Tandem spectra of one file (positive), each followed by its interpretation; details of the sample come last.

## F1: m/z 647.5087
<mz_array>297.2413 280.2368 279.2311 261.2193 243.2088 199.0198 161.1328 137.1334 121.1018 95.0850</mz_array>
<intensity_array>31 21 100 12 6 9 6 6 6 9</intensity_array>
<label>"C18H33O3+" "" "C18H31O2+" "C18H29O+" "C18H27+" "" "" "" "" "C7H11+"</label>
Annotation: Tentative composition C36H71O9+. Estimated probability 0.57. It comes off at 6.2 min.

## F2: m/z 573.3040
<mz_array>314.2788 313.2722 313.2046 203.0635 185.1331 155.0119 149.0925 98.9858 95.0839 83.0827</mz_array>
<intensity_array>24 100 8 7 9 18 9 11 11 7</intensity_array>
<label>"" "C19H37O3+" "" "" "" "" "" "" "C7H11+" ""</label>
Annotation: A weak lead: LPI 16:0, C25H49O12P, [M+H]+. This scan alone may not settle the call. Estimated probability 0.68. It comes off at 6.3 min.

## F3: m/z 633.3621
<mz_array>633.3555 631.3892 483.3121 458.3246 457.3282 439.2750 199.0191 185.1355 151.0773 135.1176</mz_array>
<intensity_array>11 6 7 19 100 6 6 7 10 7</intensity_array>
<label>"precursor" "" "C23H47O10+" "" "C29H45O4+" "" "C6H8NaO6+" "" "" ""</label>
Annotation: Tentative composition C33H54NaO10+. This scan alone may not settle the call. Estimated probability 0.88. It comes off at 6.3 min.

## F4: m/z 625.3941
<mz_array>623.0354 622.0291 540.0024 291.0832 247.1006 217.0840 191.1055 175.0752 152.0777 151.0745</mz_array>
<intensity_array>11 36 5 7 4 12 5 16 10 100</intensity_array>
<label>"" "" "" "C15H15O6+" "" "C13H13O3+" "C12H15O2+" "" "" "C9H11O2+"</label>
Annotation: Likely formula C34H56O10 ([M+H]+, ion C34H57O10+). Estimated probability 0.90. It comes off at 6.5 min.

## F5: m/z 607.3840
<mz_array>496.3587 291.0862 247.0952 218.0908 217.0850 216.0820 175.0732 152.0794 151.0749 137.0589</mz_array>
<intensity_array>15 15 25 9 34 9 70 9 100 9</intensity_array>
<label>"" "" "C14H15O4+" "" "C13H13O3+" "" "C11H11O2+" "" "C9H11O2+" "C8H9O2+"</label>
Annotation: Tentative composition C34H55O9+. This scan alone may not settle the call. Estimated probability 0.77. It comes off at 6.5 min.

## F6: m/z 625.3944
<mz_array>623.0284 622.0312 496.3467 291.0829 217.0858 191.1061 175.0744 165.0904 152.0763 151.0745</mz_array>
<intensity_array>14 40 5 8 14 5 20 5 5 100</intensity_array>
<label>"" "" "" "" "" "C12H15O2+" "C11H11O2+" "C10H13O2+" "" "C9H11O2+"</label>
Annotation: Likely formula C34H56O10 ([M+H]+, ion C34H57O10+). Likely class: Prenol lipids. Estimated probability 0.89. It comes off at 6.5 min.

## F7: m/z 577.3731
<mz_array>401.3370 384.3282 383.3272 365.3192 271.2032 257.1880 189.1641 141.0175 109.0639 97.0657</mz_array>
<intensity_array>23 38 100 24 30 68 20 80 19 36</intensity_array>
<label>"C27H45O2+" "" "C27H43O+" "C27H41+" "C19H27O+" "C18H25O+" "" "C6H5O4+" "C7H9O+" ""</label>
Annotation: Likely formula C33H52O8 ([M+H]+, ion C33H53O8+). Likely class: Steroids and steroid derivatives. Estimated probability 0.80. It comes off at 6.5 min.

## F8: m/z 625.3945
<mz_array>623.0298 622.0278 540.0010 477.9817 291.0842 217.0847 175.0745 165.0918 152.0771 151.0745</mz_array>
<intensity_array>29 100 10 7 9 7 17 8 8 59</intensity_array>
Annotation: Likely formula C34H56O10 ([M+H]+, ion C34H57O10+). Some main peaks are unassigned, so the spectrum may be mixed. It comes off at 6.5 min.

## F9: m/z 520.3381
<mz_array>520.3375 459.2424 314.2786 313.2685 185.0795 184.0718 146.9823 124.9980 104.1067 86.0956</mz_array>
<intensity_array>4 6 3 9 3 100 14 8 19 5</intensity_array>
<label>"" "" "" "" "" "C5H15NO4P+" "C4H4O4P+" "C2H6O4P+" "C5H14NO+" "C5H12N+"</label>
Annotation: A weak lead: LPC 18:2, C26H50NO7P, [M+H]+. Estimated probability 0.53. It comes off at 6.6 min.

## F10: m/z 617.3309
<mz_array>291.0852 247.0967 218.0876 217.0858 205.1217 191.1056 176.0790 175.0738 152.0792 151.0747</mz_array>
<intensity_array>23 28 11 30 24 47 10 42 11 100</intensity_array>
<label>"C15H15O6+" "" "" "" "C13H17O2+" "C12H15O2+" "" "C11H11O2+" "" "C9H11O2+"</label>
Annotation: Tentative composition C34H49O10+. Estimated probability 0.75. It comes off at 6.6 min.

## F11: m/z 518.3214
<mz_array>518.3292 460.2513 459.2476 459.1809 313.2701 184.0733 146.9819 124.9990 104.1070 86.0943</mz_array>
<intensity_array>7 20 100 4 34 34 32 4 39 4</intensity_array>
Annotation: Ion formula C24H50NNaO7P+; adduct and structure open. This scan alone may not settle the call. It comes off at 6.7 min.

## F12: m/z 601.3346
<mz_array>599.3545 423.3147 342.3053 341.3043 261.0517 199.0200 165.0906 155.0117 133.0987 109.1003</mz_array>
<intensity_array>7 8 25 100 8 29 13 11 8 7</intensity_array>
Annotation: Tentative composition C27H54O12P+. It comes off at 6.8 min.

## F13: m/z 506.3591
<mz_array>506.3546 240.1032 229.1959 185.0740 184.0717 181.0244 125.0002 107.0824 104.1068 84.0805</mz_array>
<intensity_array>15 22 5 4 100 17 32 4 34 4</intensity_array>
<label>"precursor" "" "" "" "C5H15NO4P+" "C5H10O5P+" "" "" "C5H14NO+" ""</label>
Annotation: Ion formula C26H53NO6P+; adduct and structure open. Likely class: Glycerophospholipids. This scan alone may not settle the call. Estimated probability 0.98. It comes off at 7.0 min.

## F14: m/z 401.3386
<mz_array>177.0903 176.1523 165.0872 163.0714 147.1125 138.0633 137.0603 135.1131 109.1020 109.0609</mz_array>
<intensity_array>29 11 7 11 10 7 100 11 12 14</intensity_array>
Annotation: Tentative composition C27H45O2+. This scan alone may not settle the call. It comes off at 7.1 min.

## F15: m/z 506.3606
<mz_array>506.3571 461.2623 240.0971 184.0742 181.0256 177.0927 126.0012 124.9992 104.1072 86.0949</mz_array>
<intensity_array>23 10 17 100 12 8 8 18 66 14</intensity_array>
<label>"precursor" "" "C8H19NO5P+" "C12H10NO+" "C5H10O5P+" "" "" "C2H6O4P+" "C5H14NO+" "C5H12N+"</label>
Annotation: Likely formula C26H52NO6P ([M+H]+, ion C26H53NO6P+). This scan alone may not settle the call. Estimated probability 0.81. It comes off at 7.1 min.

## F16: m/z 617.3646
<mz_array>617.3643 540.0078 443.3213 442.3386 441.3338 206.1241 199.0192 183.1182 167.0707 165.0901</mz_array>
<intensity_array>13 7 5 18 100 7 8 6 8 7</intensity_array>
<label>"" "" "" "" "C29H45O3+" "" "C6H8NaO6+" "" "" "C10H13O2+"</label>
Annotation: Tentative composition C33H54NaO9+. Estimated probability 0.79. It comes off at 7.2 min.

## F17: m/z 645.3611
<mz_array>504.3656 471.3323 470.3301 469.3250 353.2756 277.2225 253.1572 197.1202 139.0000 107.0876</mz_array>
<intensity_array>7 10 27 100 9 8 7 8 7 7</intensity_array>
<label>"" "" "" "C28H46NaO4+" "" "" "C18H21O+" "" "C4H4NaO4+" ""</label>
Annotation: Ion formula C34H54NaO10+; adduct and structure open. This scan alone may not settle the call. Estimated probability 0.91. It comes off at 7.2 min.

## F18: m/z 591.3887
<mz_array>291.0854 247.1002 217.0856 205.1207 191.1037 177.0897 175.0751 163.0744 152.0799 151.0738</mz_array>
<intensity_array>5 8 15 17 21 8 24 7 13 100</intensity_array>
<label>"C15H15O6+" "" "" "C13H17O2+" "" "C11H13O2+" "C11H11O2+" "C10H11O2+" "" "C9H11O2+"</label>
Annotation: Tentative composition C34H55O8+. This scan alone may not settle the call. Estimated probability 0.69. It comes off at 7.3 min.

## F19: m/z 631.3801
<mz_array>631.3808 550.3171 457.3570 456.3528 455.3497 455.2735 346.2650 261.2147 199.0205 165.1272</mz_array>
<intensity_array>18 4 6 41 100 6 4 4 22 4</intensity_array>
<label>"precursor" "" "" "" "C30H47O3+" "C26H40NaO5+" "" "" "C6H8NaO6+" ""</label>
Annotation: Likely formula C34H56O9 ([M+Na]+, ion C34H56NaO9+). Estimated probability 0.82. It comes off at 7.3 min.

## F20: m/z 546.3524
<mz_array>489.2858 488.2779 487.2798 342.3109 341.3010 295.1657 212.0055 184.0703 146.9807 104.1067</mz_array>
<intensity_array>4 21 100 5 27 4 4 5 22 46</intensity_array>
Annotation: Ion formula C26H54NNaO7P+; adduct and structure open. This scan alone may not settle the call. It comes off at 7.3 min.

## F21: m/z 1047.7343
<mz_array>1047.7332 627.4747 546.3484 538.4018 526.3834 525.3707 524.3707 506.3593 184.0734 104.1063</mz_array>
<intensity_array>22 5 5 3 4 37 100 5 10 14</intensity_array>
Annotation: Ion formula C52H109N2O14P2+; adduct and structure open. Some main peaks are unassigned, so the spectrum may be mixed. It comes off at 7.4 min.

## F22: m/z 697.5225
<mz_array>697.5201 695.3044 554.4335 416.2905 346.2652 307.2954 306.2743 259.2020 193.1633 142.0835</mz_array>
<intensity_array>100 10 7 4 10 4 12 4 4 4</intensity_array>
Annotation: Tentative composition C37H75N2NaO6P+. Another ion of the same compound would help confirm this. It comes off at 7.5 min.

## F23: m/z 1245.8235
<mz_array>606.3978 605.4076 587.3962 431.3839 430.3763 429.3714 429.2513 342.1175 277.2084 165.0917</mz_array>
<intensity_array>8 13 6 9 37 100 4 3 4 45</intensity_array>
<label>"" "" "" "C29H51O2+" "" "C29H49O2+" "" "" "" ""</label>
Annotation: Tentative composition C70H117O18+. Another ion of the same compound would help confirm this. Estimated probability 0.74. It comes off at 7.5 min.

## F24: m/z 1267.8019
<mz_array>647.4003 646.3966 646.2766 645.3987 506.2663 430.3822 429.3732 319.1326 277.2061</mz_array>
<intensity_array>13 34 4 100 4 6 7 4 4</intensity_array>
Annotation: Tentative composition C70H116NaO18+. Some main peaks are unassigned, so the spectrum may be mixed. It comes off at 7.5 min.

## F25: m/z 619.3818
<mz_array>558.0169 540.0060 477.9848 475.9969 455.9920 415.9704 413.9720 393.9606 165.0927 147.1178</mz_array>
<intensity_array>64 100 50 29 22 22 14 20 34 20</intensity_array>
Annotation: Tentative composition C35H55O9+. This scan alone may not settle the call. Some main peaks are unassigned, so the spectrum may be mixed. It comes off at 7.6 min.

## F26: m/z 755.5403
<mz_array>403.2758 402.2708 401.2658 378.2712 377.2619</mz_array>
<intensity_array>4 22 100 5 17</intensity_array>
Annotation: Formula candidates: C41H75N2O10+ (score 0.31, explains 88%). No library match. It comes off at 7.7 min.

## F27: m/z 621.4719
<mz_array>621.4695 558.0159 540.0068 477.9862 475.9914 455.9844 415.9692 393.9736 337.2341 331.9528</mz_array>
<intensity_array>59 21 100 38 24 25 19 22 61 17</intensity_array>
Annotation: Tentative composition C35H66NaO7+. This scan alone may not settle the call. Some main peaks are unassigned, so the spectrum may be mixed. It comes off at 8.4 min.

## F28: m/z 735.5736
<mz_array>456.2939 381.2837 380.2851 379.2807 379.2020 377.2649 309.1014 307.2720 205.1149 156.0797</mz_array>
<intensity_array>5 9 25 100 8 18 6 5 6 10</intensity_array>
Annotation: Tentative composition C42H80NaO8+. Estimated probability 0.86. It comes off at 8.4 min.

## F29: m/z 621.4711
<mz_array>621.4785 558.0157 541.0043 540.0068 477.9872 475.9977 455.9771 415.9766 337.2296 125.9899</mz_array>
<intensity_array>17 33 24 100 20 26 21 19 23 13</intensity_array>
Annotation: Tentative composition C35H66NaO7+. This scan alone may not settle the call. Some main peaks are unassigned, so the spectrum may be mixed. It comes off at 8.5 min.

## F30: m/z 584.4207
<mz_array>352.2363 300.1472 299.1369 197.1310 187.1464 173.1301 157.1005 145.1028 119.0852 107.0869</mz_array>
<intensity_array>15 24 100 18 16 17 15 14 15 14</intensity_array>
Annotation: Fragments with one fitting formula: 157.1005 C12H13+, 119.0852 C9H11+. No confident formula. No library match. It comes off at 9.1 min.

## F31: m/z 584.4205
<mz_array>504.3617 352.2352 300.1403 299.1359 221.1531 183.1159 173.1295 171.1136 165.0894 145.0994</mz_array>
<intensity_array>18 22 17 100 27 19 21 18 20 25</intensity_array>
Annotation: No confident formula. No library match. It comes off at 9.2 min.

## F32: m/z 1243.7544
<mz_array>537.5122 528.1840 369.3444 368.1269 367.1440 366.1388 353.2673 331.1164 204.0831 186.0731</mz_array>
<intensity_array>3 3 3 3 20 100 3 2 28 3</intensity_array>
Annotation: Tentative composition C60H111N2O24+. This scan alone may not settle the call. Estimated probability 0.60. It comes off at 9.3 min.
Chance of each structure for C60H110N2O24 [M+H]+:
  9% GA1 t18:0/16:1, CCCCCCCCCC=CCCCCC(=O)NC(COC1OC(CO)C(OC2OC(CO)C(OC3OC(CO)C(O)C(OC4OC(CO)C(O)C(O)C4O)C3NC(C)=O)C(O)C2O)C(O)C1O)C(O)C(O)CCCCCCCCCCCCCC
  6% Gb4Cer t18:0/16:1, CCCCCCC=CCCCCCCCC(=O)NC(COC1OC(CO)C(OC2OC(CO)C(OC3OC(CO)C(O)C(OC4OC(CO)C(O)C(O)C4NC(C)=O)C3O)C(O)C2O)C(O)C1O)C(O)C(O)CCCCCCCCCCCCCC
  3% iGb4Cer t18:0/16:1, CCCCCCC=CCCCCCCCC(=O)NC(COC1OC(CO)C(OC2OC(CO)C(O)C(OC3OC(CO)C(O)C(OC4OC(CO)C(O)C(O)C4NC(C)=O)C3O)C2O)C(O)C1O)C(O)C(O)CCCCCCCCCCCCCC
  82% something else

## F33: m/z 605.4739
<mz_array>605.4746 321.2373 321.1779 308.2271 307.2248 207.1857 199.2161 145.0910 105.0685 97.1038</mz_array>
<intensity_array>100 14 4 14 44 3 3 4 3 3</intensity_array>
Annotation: Fragments with one fitting formula: 105.0685 C8H9+. No confident formula. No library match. It comes off at 9.3 min.

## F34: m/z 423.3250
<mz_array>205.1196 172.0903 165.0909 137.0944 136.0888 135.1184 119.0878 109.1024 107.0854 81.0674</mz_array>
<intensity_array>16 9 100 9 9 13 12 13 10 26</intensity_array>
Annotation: Ion formula C29H43O2+; adduct and structure open. It comes off at 9.8 min.

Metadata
Sample origin: Mus musculus
Mass spectrometer: maXis
Preparation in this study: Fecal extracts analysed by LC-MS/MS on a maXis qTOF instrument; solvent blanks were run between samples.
Method: maXis qTOF, LC-MS/MS
Treatment: antibiotics (ampicillin, vancomycin, neomycin, metronidazole) and bile acid gavage
Material: feces
Project: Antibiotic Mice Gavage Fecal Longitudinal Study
Tags: Bile Acids, Gavage Mice, Fecal Longitudinal
Repository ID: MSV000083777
